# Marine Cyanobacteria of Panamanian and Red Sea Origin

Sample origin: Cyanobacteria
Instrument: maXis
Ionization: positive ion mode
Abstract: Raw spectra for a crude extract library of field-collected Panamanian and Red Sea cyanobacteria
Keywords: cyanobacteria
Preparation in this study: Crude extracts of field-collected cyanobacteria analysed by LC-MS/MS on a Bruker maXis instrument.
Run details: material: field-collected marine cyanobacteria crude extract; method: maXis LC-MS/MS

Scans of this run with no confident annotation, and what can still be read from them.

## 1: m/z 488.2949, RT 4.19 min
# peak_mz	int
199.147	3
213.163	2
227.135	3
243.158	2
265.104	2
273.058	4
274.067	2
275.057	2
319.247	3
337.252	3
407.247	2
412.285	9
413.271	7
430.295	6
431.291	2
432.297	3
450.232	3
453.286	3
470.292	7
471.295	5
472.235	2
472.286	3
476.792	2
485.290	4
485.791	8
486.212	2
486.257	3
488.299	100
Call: Tentatively glycocholic acid, CC(CCC(=O)NCC(=O)O)C1CCC2C3C(O)CC4CC(O)CCC4(C)C3CC(O)C12C or a related isomer (C26H43NO6, [M+Na]+). A better scan would help confirm this.
Annotated peaks: 274.067 = C12H13NNaO5+; 319.247 = C17H35O5+; 407.247 = C23H35O6+ (loss of C3H8NNa); 470.292 = C26H41NNaO5+ (loss of H2O); 488.299 = precursor

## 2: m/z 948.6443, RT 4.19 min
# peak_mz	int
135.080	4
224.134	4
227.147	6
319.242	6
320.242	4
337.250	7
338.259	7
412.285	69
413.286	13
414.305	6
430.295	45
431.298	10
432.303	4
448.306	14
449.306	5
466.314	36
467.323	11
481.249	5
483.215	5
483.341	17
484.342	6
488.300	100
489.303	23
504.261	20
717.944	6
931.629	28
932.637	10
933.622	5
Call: Likely glycocholic acid, CC(CCC(=O)NCC(=O)O)C1CCC2C3C(O)CC4CC(O)CCC4(C)C3CC(O)C12C or a close isomer (C26H43NO6, [2M+NH4]+). This ion alone may not settle the call.
Annotated peaks: 135.080 = C9H11O+; 320.242 = C16H34NO5+; 338.259 = C22H32N3+; 931.629 = C52H87N2O12+ (loss of NH3)

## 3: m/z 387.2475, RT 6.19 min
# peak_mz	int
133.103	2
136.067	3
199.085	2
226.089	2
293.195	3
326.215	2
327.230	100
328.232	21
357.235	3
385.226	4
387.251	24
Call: Composition C22H36NaO4+; not identified further. A better scan would help confirm this.
Annotated peaks: 327.230 = C20H32NaO2+ (loss of C2H4O2); 387.251 = precursor

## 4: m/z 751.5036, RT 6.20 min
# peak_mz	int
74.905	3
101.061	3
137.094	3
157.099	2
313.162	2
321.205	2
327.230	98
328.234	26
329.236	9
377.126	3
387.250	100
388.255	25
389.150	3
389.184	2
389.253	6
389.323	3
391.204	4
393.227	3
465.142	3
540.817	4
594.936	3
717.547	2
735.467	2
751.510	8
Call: Ion formula probably C44H72NaO8+.

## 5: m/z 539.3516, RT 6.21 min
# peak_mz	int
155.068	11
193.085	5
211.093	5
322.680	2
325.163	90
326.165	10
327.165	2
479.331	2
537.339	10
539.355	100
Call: Ion formula probably C28H52NaO8+.
Annotated peaks: 155.068 = C6H12NaO3+; 211.093 = C9H16NaO4+; 325.163 = C15H26NaO6+; 539.355 = precursor

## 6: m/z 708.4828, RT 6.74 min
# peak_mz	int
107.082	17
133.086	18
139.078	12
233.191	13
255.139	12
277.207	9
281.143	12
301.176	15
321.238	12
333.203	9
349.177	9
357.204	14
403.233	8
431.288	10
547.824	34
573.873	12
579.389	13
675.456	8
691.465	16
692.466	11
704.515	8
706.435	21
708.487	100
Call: Composition C36H70NO12+; not identified further. A better scan would help confirm this.
Annotated peaks: 133.086 = C6H13O3+; 233.191 = C16H25O+; 255.139 = C17H19O2+; 333.203 = C20H29O4+; 349.177 = C23H25O3+; 357.204 = C22H29O4+; 403.233 = C20H35O8+; 579.389 = C33H55O8+; 691.465 = C36H67O12+ (loss of NH3); 692.466 = C35H66NO12+ (loss of CH4); 708.487 = precursor

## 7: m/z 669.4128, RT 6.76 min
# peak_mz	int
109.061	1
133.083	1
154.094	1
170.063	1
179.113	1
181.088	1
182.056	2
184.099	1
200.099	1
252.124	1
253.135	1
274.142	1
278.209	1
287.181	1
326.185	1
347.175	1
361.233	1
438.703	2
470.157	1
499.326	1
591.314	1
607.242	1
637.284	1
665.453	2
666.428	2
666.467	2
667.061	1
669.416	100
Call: Ion formula probably C34H62NaO11+. This ion alone may not settle the call.

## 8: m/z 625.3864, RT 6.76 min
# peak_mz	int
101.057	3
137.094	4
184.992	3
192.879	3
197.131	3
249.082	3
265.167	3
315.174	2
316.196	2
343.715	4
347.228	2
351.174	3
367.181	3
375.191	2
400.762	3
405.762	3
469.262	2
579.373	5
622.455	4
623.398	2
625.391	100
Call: Ion formula probably C32H58NaO10+. This ion alone may not settle the call.

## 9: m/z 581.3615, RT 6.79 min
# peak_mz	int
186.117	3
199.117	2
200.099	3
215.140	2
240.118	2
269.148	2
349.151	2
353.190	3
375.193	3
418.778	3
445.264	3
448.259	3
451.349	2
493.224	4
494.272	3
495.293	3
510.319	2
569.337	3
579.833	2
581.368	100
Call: Ion formula probably C30H54NaO9+. This ion alone may not settle the call.

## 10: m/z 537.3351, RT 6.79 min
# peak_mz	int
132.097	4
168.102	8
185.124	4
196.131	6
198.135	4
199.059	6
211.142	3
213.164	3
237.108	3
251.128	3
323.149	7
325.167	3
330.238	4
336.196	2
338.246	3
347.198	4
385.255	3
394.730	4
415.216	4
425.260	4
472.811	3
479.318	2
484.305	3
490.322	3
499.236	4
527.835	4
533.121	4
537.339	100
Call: Ion formula probably C28H50NaO8+. A better scan would help confirm this.

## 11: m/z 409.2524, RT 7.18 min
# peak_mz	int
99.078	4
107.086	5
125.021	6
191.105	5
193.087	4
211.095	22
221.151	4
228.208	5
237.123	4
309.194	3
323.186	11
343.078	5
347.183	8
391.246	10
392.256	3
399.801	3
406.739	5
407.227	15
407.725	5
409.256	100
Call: Ion formula probably C21H38NaO6+. A better scan would help confirm this.
Annotated peaks: 107.086 = C8H11+; 125.021 = C4H6NaO3+; 193.087 = C11H13O3+; 391.246 = C21H36NaO5+ (loss of H2O); 409.256 = precursor
Candidates for C21H38O6 [M+Na]+, with the chance of each: CCC(=O)C(C)C(O)C(C)C(=O)OC1C(C)C(C(C)C)OC(O)(CC)C1C 0.17; none of these 0.83

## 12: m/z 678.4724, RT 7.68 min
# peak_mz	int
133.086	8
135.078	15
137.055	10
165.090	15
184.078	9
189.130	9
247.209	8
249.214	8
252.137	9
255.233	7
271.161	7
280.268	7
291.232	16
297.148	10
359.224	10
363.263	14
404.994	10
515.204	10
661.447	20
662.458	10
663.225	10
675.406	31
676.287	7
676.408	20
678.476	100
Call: Ion formula probably C35H68NO11+. A better scan would help confirm this.

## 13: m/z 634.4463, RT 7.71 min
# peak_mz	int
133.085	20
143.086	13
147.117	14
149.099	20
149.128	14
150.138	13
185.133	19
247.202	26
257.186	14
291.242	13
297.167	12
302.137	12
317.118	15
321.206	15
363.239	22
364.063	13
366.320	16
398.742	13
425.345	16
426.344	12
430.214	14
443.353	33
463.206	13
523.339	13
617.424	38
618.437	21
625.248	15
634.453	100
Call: Ion formula probably C33H64NO10+. A better scan would help confirm this.

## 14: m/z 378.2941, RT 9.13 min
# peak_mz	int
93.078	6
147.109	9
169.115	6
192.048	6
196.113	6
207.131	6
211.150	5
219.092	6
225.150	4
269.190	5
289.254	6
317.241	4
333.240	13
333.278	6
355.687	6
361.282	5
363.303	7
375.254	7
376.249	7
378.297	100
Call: Composition C21H41NNaO3+; not identified further. This ion alone may not settle the call.

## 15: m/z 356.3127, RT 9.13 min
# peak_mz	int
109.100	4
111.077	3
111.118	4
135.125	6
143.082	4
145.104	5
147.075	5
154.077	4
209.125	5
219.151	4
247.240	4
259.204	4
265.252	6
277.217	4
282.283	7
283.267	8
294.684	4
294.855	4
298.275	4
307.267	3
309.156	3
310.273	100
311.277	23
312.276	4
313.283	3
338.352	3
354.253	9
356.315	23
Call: C21H42NO3+; most likely C21H41NO3 as [M+H]+. No structure assigned.
Annotated peaks: 109.100 = C8H13+; 247.240 = C18H31+; 265.252 = C18H33O+ (loss of C3H9NO2); 298.275 = C18H36NO2+ (loss of C3H6O); 310.273 = C19H36NO2+ (loss of C2H6O); 356.315 = precursor

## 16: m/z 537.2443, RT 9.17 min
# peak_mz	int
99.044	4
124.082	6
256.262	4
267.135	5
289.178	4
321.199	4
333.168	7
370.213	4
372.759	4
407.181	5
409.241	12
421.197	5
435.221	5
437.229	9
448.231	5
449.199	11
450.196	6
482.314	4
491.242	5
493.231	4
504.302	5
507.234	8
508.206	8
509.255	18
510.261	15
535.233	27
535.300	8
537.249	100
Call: Ion formula probably C32H33N4O4+. A better scan would help confirm this.

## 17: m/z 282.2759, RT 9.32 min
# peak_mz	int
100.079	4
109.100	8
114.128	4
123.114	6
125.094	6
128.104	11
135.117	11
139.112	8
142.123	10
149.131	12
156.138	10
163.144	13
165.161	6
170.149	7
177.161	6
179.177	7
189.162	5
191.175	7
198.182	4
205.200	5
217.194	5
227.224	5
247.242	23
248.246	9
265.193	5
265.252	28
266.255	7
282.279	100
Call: Probably FA 18:1 amide, C18H35NO, as [M+H]+.

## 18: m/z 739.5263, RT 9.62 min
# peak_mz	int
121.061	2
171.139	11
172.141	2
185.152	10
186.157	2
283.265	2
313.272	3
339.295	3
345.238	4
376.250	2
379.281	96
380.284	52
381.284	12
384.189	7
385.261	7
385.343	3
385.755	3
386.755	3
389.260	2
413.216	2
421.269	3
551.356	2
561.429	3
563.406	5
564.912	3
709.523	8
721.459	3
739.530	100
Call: Ion formula probably C41H72NO10+. What was isolated is the M+1 isotope of that ion.

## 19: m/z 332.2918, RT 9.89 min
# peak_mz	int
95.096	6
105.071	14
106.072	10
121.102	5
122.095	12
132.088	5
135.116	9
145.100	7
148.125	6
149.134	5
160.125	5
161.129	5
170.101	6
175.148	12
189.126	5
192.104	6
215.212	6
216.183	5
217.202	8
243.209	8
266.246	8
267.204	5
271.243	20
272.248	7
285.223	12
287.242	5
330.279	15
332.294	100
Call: Tentatively phenylethylamide 331, CCCCCCCCCCCCCC(=O)NCCc1ccccc1 or a related isomer (C22H37NO, [M+H]+). A better scan would help confirm this.
Annotated peaks: 105.071 = C8H9+; 121.102 = C9H13+; 122.095 = C8H12N+; 135.116 = C10H15+; 145.100 = C11H13+; 149.134 = C11H17+; 175.148 = C13H19+; 189.126 = C13H17O+; 243.209 = C18H27+ (loss of C4H11NO); 266.246 = C17H32NO+ (loss of C5H6); 271.243 = C20H31+ (loss of C2H7NO); 332.294 = precursor
Candidates for C22H37NO [M+H]+, with the chance of each: phenylethylamide 331, CCCCCCCCCCCCCC(=O)NCCc1ccccc1 0.28; none of these 0.72
